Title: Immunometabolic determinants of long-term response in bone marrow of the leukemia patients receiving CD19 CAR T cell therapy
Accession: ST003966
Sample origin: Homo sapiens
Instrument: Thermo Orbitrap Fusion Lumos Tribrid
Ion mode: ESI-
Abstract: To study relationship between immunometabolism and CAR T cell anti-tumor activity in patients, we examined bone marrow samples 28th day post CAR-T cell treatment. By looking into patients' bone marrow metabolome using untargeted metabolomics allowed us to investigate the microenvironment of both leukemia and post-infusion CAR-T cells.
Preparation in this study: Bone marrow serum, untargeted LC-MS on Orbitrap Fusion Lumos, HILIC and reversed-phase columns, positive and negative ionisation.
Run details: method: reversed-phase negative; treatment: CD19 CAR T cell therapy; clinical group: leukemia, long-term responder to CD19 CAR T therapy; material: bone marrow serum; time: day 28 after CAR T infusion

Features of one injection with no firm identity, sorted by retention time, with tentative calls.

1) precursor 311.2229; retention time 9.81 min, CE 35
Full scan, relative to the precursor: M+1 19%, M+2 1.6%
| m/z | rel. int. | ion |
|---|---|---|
| 183.0112 | 10 |  |
| 249.2213 | 100 | C17H29O- (CH2O3 lost) |
| 267.2318 | 7 | C17H31O2- (CO2 lost) |
| 293.2112 | 37 | C18H29O3- (H2O lost) |
| 311.2217 | 88 | C18H31O4- (precursor) |
Probably FA 18:2;O2, C18H32O4, as [M-H]-.

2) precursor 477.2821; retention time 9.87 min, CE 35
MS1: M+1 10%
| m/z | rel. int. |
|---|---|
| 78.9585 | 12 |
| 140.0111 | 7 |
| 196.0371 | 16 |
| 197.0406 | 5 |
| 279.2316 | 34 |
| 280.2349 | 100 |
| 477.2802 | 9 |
The ion is C23H43NO7P-. The selected precursor is its M+1 isotope peak.

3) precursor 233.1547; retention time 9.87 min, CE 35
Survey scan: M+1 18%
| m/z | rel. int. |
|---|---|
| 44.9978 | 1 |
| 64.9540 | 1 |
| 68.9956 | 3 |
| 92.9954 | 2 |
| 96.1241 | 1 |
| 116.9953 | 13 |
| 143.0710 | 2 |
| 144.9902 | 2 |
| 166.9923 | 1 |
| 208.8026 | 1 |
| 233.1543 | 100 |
Best ion formula, uncertain: C15H21O2-.
